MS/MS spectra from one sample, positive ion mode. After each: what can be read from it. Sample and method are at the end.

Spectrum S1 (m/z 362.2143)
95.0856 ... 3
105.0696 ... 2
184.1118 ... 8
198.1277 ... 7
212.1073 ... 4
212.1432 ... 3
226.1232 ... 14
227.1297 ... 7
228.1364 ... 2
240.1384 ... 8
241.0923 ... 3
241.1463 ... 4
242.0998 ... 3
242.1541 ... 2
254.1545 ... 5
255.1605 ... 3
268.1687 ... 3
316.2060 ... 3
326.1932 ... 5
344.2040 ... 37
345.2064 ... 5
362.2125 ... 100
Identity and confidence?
Mass differences fit H2O to 344.2040, 2 H2O to 326.1932. Fragments with one fitting formula: 105.0696 C8H9+, 95.0856 C7H11+. Candidate ion formulas, none certain: C21H32NO2S+ (71% of fragment height). tR 3.1 min.

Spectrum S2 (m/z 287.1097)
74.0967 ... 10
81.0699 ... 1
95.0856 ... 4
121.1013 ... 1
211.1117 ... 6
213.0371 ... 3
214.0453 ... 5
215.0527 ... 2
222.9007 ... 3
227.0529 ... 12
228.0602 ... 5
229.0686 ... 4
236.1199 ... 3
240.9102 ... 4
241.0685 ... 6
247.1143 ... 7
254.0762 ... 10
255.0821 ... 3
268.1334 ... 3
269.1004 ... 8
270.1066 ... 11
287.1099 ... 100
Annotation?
Tentative composition C17H19O2S+. Confidence 0.57. tR 3.1 min.
Fragment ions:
81.0699 = C6H9+
95.0856 = C7H11+ (C10H8O2S lost)
121.1013 = C9H13+ (C8H6O2S lost)
211.1117 = C15H15O+ (C2H4OS lost)
213.0371 = C13H9OS+ (C4H10O lost)
214.0453 = C13H10OS+•
215.0527 = C13H11OS+ (C4H8O lost)
227.0529 = C14H11OS+ (C3H8O lost)
228.0602 = C14H12OS+•
229.0686 = C14H13OS+ (C3H6O lost)
236.1199 = C17H16O+•
241.0685 = C15H13OS+ (C2H6O lost)
254.0762 = C16H14OS+•
269.1004 = C17H17OS+ (H2O lost)
270.1066 = C17H18OS+•
287.1099 = precursor
Candidates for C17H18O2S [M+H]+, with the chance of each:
29% COc1ccc2c3c(sc2c1)C1=CCC(O)C1(C)CC3
3% 2,4-diethyl-10-oxido-8aH-thioxanthen-9-one, CCc1cc(CC)c2c(c1)C(=O)C1C=CC=CC1=[SH+]2[O-]
68% something else

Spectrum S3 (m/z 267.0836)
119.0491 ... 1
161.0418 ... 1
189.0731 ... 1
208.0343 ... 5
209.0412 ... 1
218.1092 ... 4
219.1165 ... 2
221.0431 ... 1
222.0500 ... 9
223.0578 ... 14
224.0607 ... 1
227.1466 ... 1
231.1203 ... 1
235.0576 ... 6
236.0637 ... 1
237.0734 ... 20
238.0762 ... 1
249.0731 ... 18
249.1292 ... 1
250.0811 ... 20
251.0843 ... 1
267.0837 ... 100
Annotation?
Mass differences fit H2O to 249.0731, CH2O to 237.0734, CH4O to 235.0576. Candidate ion formulas, none certain: C17H15OS+ (81% of fragment height); C11H16NaO6+ (73% of fragment height). Assuming C17H15OS+: main product ions: 249.0731 C17H13S+, 237.0734 C16H13S+, 235.0576 C16H11S+, 223.0578 C15H11S+, 219.1165 C17H15+, 209.0412 C14H9S+, 119.0491 C8H7O+. tR 3.4 min.

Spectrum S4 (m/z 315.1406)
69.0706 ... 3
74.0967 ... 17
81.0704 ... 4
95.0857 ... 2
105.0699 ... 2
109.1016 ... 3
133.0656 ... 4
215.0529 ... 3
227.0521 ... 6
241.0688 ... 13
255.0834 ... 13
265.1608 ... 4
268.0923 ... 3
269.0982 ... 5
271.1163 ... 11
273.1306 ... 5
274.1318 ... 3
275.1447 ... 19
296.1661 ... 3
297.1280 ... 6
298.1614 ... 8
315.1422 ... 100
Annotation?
Mass differences fit C2H2O to 273.1306, C2H6O to 269.0982. Fragments with one fitting formula: 109.1016 C8H13+, 105.0699 C8H9+, 95.0857 C7H11+, 81.0704 C6H9+, 74.0967 C4H12N+, 69.0706 C5H9+. tR 3.6 min.

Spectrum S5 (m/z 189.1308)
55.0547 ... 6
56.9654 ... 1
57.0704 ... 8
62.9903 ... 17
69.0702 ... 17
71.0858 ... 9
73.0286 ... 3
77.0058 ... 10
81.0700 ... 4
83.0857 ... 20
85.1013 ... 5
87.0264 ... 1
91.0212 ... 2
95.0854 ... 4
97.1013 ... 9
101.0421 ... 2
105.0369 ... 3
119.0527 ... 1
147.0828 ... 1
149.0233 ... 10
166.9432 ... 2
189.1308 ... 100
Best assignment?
C10H21OS+; most likely C10H20OS as [M+H]+. No structure assigned. Confidence 0.89. tR 3.2 min.
Fragment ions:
55.0547 = C4H7+ (C6H14OS lost)
57.0704 = C4H9+ (C6H12OS lost)
62.9903 = CH3OS+ (C9H18 lost)
69.0702 = C5H9+ (C5H12OS lost)
71.0858 = C5H11+ (C5H10OS lost)
77.0058 = C2H5OS+ (C8H16 lost)
81.0700 = C6H9+ (C4H12OS lost)
83.0857 = C6H11+ (C4H10OS lost)
85.1013 = C6H13+ (C4H8OS lost)
87.0264 = C4H7S+ (C6H14O lost)
91.0212 = C3H7OS+ (C7H14 lost)
95.0854 = C7H11+ (C3H10OS lost)
97.1013 = C7H13+ (C3H8OS lost)
101.0421 = C5H9S+ (C5H12O lost)
105.0369 = C4H9OS+ (C6H12 lost)
119.0527 = C5H11OS+ (C5H10 lost)
189.1308 = precursor

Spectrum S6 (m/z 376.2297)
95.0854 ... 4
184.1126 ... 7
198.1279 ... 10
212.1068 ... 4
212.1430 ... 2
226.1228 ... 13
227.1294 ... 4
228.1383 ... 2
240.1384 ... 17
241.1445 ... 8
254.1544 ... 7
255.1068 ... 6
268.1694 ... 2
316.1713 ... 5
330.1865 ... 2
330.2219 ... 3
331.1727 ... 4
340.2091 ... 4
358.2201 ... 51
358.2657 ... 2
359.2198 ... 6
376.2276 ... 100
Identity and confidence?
[M+H]+ of C19H31F2NO4; best candidate, uncertain: CCCCCC(O)C=CC1CC(F)(F)C(=O)N1CCCCCCC(=O)O. Confidence 0.51. tR 3.3 min.
Fragment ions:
95.0854 = C7H11+
198.1279 = C14H16N+ (C5H16F2O4 lost)
254.1544 = C14H21FNO2+ (C5H11FO2 lost)
316.1713 = C16H24F2NO3+ (C3H8O lost)
330.1865 = C17H26F2NO3+ (C2H6O lost)
331.1727 = C17H25F2O4+ (C2H7N lost)
340.2091 = C19H28F2NO2+ (2 H2O lost)
358.2201 = C19H30F2NO3+ (H2O lost)
376.2276 = precursor
Candidates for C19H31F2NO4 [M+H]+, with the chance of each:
51% CCCCCC(O)C=CC1CC(F)(F)C(=O)N1CCCCCCC(=O)O
49% something else

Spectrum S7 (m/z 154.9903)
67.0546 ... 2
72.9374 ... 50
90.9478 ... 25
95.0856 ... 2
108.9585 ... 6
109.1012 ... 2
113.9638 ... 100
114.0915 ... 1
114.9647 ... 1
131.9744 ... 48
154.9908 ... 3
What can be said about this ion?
Reads as inorganic or metal-containing ion. Confidence 0.80. tR 3.3 min.

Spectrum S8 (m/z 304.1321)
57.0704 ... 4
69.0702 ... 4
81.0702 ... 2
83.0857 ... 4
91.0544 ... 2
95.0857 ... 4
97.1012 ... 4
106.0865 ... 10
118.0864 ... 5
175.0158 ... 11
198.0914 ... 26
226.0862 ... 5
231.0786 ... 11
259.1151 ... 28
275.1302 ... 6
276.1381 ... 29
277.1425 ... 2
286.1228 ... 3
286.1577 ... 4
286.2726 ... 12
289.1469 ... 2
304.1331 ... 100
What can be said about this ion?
Mass differences fit H2O to 286.1228, CO to 276.1381, C6H6 to 226.0862. Fragments with one fitting formula: 118.0864 C5H12NO2+, 106.0865 C4H12NO2+, 97.1012 C7H13+, 95.0857 C7H11+, 91.0544 C7H7+, 83.0857 C6H11+, 81.0702 C6H9+, 69.0702 C5H9+, 57.0704 C4H9+. tR 3.2 min.

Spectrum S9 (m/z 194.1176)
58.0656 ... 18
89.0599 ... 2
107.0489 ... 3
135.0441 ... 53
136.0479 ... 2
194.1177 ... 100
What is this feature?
C11H16NO2+; most likely C11H16NO2 as [M]+. No structure assigned. Confidence 0.88. tR 3.1 min.
Fragment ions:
58.0656 = C3H8N+ (C8H8O2 lost)
107.0489 = C7H7O+ (C4H9NO lost)
135.0441 = C8H7O2+ (C3H9N lost)
194.1177 = precursor
Candidates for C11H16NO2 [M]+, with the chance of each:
57% (4-carboxyphenyl)methyl-trimethylazanium, C[N+](C)(C)Cc1ccc(C(=O)O)cc1
6% (3-carboxyphenyl)methyl-trimethylazanium, C[N+](C)(C)Cc1cccc(C(=O)O)c1
37% something else

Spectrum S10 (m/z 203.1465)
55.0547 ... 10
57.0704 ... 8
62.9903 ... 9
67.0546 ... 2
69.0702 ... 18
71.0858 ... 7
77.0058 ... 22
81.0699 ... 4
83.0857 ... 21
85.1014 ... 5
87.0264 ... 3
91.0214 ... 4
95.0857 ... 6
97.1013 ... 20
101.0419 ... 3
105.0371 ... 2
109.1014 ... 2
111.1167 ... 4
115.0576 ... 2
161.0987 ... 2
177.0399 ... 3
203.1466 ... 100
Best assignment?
C11H23OS+; most likely C11H22OS as [M+H]+. No structure assigned. Confidence 0.76. tR 3.5 min.
Fragment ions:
55.0547 = C4H7+ (C7H16OS lost)
57.0704 = C4H9+ (C7H14OS lost)
62.9903 = CH3OS+ (C10H20 lost)
67.0546 = C5H7+ (C6H16OS lost)
69.0702 = C5H9+ (C6H14OS lost)
71.0858 = C5H11+ (C6H12OS lost)
77.0058 = C2H5OS+ (C9H18 lost)
81.0699 = C6H9+ (C5H14OS lost)
83.0857 = C6H11+ (C5H12OS lost)
85.1014 = C6H13+ (C5H10OS lost)
87.0264 = C4H7S+ (C7H16O lost)
91.0214 = C3H7OS+ (C8H16 lost)
95.0857 = C7H11+ (C4H12OS lost)
97.1013 = C7H13+ (C4H10OS lost)
101.0419 = C5H9S+ (C6H14O lost)
105.0371 = C4H9OS+ (C7H14 lost)
109.1014 = C8H13+ (C3H10OS lost)
111.1167 = C8H15+ (C3H8OS lost)
115.0576 = C6H11S+ (C5H12O lost)
161.0987 = C8H17OS+ (C3H6 lost)
203.1466 = precursor

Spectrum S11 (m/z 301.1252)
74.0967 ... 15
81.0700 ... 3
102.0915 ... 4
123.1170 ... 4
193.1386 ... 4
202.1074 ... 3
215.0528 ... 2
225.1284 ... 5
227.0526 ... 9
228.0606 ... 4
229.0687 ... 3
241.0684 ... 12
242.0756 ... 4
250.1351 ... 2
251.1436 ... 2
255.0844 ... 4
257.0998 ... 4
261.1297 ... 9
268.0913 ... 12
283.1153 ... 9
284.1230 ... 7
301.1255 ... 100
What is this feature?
Mass differences fit H2O to 283.1153, C2H6O to 255.0844. Fragments with one fitting formula: 123.1170 C9H15+, 81.0700 C6H9+, 74.0967 C4H12N+. tR 3.3 min.

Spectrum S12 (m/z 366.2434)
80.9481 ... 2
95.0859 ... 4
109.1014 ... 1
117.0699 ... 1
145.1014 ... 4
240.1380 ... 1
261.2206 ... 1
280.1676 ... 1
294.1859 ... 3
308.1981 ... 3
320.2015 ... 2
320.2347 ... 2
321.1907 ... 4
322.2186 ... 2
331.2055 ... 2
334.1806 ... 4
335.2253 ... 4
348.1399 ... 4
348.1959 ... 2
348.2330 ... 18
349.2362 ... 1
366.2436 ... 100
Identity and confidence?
Tentative composition C24H32NO2+. Confidence 0.85. tR 3.1 min.
Fragment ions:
95.0859 = C7H11+
109.1014 = C8H13+
117.0699 = C9H9+
145.1014 = C11H13+
240.1380 = C16H18NO+ (C8H14O lost)
261.2206 = C18H29O+ (C6H3NO lost)
294.1859 = C20H24NO+ (C4H8O lost)
320.2015 = C22H26NO+ (C2H6O lost)
331.2055 = C24H27O+ (H2O + NH3 lost)
335.2253 = C23H29NO+•
348.2330 = C24H30NO+ (H2O lost)
366.2436 = precursor
Candidates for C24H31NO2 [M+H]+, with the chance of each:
11% CC12CCC(O)CC1=CCC1C2CCC2(C)C(c3ccc[n+]([O-])c3)=CCC12
10% CC12CCC3C(CC4OC45CC(O)CCC35C)C1CC=C2c1cccnc1
8% CC12CCC3C(CC=C4CC(O)CCC43CO)C1CC=C2c1cccnc1
71% something else

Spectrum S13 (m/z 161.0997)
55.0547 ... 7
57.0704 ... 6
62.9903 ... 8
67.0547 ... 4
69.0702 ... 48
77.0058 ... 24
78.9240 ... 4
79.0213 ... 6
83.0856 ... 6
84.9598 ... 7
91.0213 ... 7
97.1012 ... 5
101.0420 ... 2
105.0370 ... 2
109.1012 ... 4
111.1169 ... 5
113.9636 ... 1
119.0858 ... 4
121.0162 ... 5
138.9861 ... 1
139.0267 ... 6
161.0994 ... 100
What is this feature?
C8H17OS+; most likely C8H16OS as [M+H]+. No structure assigned. Confidence 0.83. tR 3.2 min.
Fragment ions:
55.0547 = C4H7+ (C4H10OS lost)
57.0704 = C4H9+ (C4H8OS lost)
62.9903 = CH3OS+ (C7H14 lost)
67.0547 = C5H7+ (C3H10OS lost)
69.0702 = C5H9+ (C3H8OS lost)
77.0058 = C2H5OS+ (C6H12 lost)
79.0213 = C2H7OS+ (C6H10 lost)
83.0856 = C6H11+ (C2H6OS lost)
91.0213 = C3H7OS+ (C5H10 lost)
97.1012 = C7H13+ (CH4OS lost)
109.1012 = C8H13+ (H4OS lost)
111.1169 = C8H15+ (H2OS lost)
161.0994 = precursor
Candidates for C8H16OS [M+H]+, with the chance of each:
22% 1-sulfinyloctane, CCCCCCCC=S=O
4% 3-butyl-1-oxido-2,3,4,5-tetrahydrothiophen-1-ium, CCCCC1CC[S+]([O-])C1
4% 2,4,6-trimethylthiane 1-oxide, CC1CC(C)S(=O)C(C)C1
70% something else

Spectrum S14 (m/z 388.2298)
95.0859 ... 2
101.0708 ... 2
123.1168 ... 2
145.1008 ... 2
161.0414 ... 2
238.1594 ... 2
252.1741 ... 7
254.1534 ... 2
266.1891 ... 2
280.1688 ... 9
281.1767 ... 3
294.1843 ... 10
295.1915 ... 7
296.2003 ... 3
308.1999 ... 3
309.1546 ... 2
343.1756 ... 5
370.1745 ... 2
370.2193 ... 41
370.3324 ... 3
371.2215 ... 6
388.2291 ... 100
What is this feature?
Mass differences fit H2O to 370.2193. Fragments with one fitting formula: 145.1008 C11H13+, 95.0859 C7H11+. Candidate ion formulas, none certain: C23H34NO2S+ (61% of fragment height). tR 3.1 min.

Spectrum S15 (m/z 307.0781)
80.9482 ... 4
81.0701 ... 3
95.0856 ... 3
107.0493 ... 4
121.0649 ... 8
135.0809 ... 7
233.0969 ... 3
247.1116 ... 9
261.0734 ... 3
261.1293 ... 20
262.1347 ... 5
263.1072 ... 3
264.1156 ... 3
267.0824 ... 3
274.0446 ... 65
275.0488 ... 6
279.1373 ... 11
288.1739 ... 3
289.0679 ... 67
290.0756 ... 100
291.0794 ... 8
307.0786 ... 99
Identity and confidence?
Mass differences fit H2O to 289.0679. Candidate ion formulas, none certain: C13H16NaO7+ (59% of fragment height). The first would be C13H16O7 as [M+Na]+. Assuming C13H16NaO7+: peaks explained: 289.0679 C13H14NaO6+, 135.0809 C9H11O+, 121.0649 C8H9O+, 107.0493 C7H7O+. tR 3.4 min.

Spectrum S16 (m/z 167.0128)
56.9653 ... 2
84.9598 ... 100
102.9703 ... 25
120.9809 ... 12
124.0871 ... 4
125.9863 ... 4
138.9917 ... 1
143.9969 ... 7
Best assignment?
Reads as calcium adduct ion (CaC5H7N2O2+). Confidence 0.89. tR 3.5 min.

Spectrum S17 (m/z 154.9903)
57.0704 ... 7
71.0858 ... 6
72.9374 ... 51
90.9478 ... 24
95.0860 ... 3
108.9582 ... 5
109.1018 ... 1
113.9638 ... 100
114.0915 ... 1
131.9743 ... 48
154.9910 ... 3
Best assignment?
Reads as inorganic or metal-containing ion. Confidence 0.80. tR 3.5 min.

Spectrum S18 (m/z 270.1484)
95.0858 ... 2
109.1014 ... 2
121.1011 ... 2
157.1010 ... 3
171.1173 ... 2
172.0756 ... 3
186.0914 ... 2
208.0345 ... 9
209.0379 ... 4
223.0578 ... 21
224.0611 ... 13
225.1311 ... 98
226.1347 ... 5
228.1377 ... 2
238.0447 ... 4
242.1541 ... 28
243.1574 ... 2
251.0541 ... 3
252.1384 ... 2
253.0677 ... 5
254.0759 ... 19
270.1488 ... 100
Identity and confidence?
Tentative composition C17H20NO2+. A better scan would help confirm this. tR 3.0 min.

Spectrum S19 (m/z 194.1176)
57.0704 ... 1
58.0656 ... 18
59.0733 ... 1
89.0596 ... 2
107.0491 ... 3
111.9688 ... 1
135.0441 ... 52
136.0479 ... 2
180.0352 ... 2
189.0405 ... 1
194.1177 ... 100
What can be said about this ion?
C11H16NO2+; most likely C11H16NO2 as [M]+. No structure assigned. Confidence 0.88. tR 3.5 min.
Fragment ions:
58.0656 = C3H8N+ (C8H8O2 lost)
107.0491 = C7H7O+ (C4H9NO lost)
135.0441 = C8H7O2+ (C3H9N lost)
194.1177 = precursor
Candidates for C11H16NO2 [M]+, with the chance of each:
57% (4-carboxyphenyl)methyl-trimethylazanium, C[N+](C)(C)Cc1ccc(C(=O)O)cc1
6% (3-carboxyphenyl)methyl-trimethylazanium, C[N+](C)(C)Cc1cccc(C(=O)O)c1
37% something else

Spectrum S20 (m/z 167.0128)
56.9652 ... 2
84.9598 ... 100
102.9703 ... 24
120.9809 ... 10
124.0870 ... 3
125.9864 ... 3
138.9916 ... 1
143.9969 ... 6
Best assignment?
Reads as inorganic or metal-containing ion. Confidence 0.80. tR 3.1 min.

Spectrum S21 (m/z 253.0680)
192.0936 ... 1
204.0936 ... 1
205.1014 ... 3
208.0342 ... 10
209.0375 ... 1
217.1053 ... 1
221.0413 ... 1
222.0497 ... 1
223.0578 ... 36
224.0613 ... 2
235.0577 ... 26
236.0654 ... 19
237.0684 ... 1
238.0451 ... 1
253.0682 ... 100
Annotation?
Mass differences fit H2O to 235.0577, CH2O to 223.0578. Candidate ion formulas, none certain: C16H13OS+ (85% of fragment height); C10H14NaO6+ (69% of fragment height). tR 3.2 min.

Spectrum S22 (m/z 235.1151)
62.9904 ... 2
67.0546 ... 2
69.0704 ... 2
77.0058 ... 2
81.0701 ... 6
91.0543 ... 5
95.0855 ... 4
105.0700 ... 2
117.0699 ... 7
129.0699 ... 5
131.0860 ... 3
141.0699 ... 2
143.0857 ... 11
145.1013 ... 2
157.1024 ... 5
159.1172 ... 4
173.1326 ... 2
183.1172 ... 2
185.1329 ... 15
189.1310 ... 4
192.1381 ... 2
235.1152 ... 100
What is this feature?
Ion formula C14H19OS+; adduct and structure open. A better scan would help confirm this. Confidence 0.93. tR 3.0 min.
Fragment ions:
62.9904 = CH3OS+ (C13H16 lost)
67.0546 = C5H7+ (C9H12OS lost)
69.0704 = C5H9+ (C9H10OS lost)
77.0058 = C2H5OS+ (C12H14 lost)
81.0701 = C6H9+ (C8H10OS lost)
91.0543 = C7H7+ (C7H12OS lost)
95.0855 = C7H11+ (C7H8OS lost)
105.0700 = C8H9+ (C6H10OS lost)
117.0699 = C9H9+ (C5H10OS lost)
129.0699 = C10H9+ (C4H10OS lost)
131.0860 = C10H11+ (C4H8OS lost)
141.0699 = C11H9+ (C3H10OS lost)
143.0857 = C11H11+ (C3H8OS lost)
145.1013 = C11H13+ (C3H6OS lost)
159.1172 = C12H15+ (C2H4OS lost)
173.1326 = C13H17+ (CH2OS lost)
183.1172 = C14H15+ (H4OS lost)
185.1329 = C14H17+ (H2OS lost)
235.1152 = precursor

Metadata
Source given for the study: environmental samples
Instrument: Q Exactive
Preparation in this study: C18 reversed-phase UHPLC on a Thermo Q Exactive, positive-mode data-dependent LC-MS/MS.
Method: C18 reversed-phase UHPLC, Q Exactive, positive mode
Project: EMP 500 Metabolomics
